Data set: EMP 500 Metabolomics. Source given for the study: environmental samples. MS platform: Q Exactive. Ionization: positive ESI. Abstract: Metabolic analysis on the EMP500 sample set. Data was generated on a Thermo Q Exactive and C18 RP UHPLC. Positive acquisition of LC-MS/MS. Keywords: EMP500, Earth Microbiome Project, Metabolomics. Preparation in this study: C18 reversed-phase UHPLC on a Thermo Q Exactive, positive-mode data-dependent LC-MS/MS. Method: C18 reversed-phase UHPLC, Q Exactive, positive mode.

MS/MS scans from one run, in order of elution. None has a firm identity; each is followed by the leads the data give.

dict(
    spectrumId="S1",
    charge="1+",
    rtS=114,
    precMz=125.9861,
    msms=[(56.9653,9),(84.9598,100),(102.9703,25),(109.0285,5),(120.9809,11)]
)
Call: Reads as calcium adduct ion (CaC3H4NO2+). Estimated probability 0.65.

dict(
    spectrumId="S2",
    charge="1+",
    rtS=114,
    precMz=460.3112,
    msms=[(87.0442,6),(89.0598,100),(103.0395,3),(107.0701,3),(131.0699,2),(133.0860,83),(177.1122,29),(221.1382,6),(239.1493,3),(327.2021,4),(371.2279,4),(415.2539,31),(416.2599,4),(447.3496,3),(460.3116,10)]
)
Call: [M+NH4]+ of C20H42O10; best candidate, uncertain: PEG-10EO, CCOCCOCCOCCOCCOCCOCCOCCOCCOCCO. Likely class: Organooxygen compounds. Estimated probability 0.55.
Peaks: 87.0442 C4H7O2+; 89.0598 C4H9O2+; 133.0860 C6H13O3+; 177.1122 C8H17O4+; 221.1382 C10H21O5+; 371.2279 C16H35O9+ (C4H11NO lost); 415.2539 C18H39O10+ (C2H7N lost); 460.3116 precursor
Candidates for C20H42O10 [M+NH4]+, with the chance of each: 55% PEG-10EO, CCOCCOCCOCCOCCOCCOCCOCCOCCOCCO; 45% none of these

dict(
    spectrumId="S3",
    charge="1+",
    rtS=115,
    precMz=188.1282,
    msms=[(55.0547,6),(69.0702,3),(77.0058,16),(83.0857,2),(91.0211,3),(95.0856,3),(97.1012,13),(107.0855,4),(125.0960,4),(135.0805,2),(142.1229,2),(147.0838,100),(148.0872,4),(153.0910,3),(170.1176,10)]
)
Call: Ion formula C9H18NO3+; adduct and structure open. This scan alone may not settle the call. Much of the strong signal is not assigned to this ion.

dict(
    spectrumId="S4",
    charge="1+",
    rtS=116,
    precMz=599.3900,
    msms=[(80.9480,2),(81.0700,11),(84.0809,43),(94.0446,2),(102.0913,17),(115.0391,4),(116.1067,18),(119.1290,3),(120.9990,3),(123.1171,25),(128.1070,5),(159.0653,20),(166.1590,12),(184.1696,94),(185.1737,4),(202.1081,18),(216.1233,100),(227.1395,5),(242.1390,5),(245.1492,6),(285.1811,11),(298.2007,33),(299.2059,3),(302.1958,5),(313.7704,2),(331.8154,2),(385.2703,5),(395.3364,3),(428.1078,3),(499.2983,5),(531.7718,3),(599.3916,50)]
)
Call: Ion formula probably C31H55N2O9+. Estimated probability 0.67.
Peaks: 81.0700 C6H9+; 84.0809 C5H10N+; 102.0913 C5H12NO+; 115.0391 C5H7O3+; 116.1067 C6H14NO+; 123.1171 C9H15+; 128.1070 C7H14NO+; 159.0653 C7H11O4+; 166.1590 C11H20N+; 184.1696 C11H22NO+; 202.1081 C9H16NO4+; 216.1233 C10H18NO4+; 227.1395 C11H19N2O3+; 242.1390 C12H20NO4+; 245.1492 C11H21N2O4+; 285.1811 C14H25N2O4+; 298.2007 C16H28NO4+; 302.1958 C15H28NO5+; 385.2703 C20H37N2O5+; 499.2983 C25H43N2O8+ (C6H12O lost); 599.3916 precursor

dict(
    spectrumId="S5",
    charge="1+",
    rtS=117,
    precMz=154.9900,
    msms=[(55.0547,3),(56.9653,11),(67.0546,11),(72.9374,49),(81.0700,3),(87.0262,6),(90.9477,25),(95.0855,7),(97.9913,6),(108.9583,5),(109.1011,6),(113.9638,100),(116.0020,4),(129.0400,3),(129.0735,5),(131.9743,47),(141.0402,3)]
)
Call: Reads as inorganic or metal-containing ion. Estimated probability 0.80.

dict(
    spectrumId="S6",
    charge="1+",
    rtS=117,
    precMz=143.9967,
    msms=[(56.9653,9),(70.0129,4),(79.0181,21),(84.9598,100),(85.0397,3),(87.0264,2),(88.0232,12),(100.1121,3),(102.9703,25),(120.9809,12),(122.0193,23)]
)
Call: Reads as inorganic or metal-containing ion. This scan alone may not settle the call. Estimated probability 0.72.

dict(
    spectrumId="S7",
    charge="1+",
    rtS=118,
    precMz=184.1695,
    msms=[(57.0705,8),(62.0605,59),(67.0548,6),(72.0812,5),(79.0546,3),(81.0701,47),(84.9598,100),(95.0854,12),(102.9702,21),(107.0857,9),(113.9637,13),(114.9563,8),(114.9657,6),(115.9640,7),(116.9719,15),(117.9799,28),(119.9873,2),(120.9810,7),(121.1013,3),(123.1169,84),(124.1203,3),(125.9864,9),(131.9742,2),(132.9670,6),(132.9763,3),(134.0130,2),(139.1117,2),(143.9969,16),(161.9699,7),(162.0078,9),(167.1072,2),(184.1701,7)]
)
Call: Ion formula C11H22NO+; adduct and structure open. Estimated probability 0.99.
Peaks: 57.0705 C4H9+ (C7H13NO lost); 62.0605 C2H8NO+ (C9H14 lost); 67.0548 C5H7+ (C6H15NO lost); 72.0812 C4H10N+ (C7H12O lost); 81.0701 C6H9+ (C5H13NO lost); 95.0854 C7H11+ (C4H11NO lost); 107.0857 C8H11+ (C3H11NO lost); 123.1169 C9H15+ (C2H7NO lost); 184.1701 precursor

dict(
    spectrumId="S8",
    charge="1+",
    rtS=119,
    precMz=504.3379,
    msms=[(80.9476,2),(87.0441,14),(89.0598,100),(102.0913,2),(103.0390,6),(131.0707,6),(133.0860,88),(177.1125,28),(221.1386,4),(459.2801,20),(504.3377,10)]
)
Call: [M+NH4]+ of C22H46O11; best candidate, uncertain: CCOCCOCCOCCOCCOCCOCCOCCOCCOCCOCCO. Likely class: Organooxygen compounds. Estimated probability 0.64.
Peaks: 87.0441 C4H7O2+; 89.0598 C4H9O2+; 103.0390 C4H7O3+; 131.0707 C6H11O3+; 133.0860 C6H13O3+; 177.1125 C8H17O4+; 459.2801 C20H43O11+ (C2H7N lost); 504.3377 precursor
Candidates for C22H46O11 [M+NH4]+, with the chance of each: 64% CCOCCOCCOCCOCCOCCOCCOCCOCCOCCOCCO; 3% OCCOCCOCCOCCOCCCCOCCOCCOCCOCCOCCO; 33% none of these
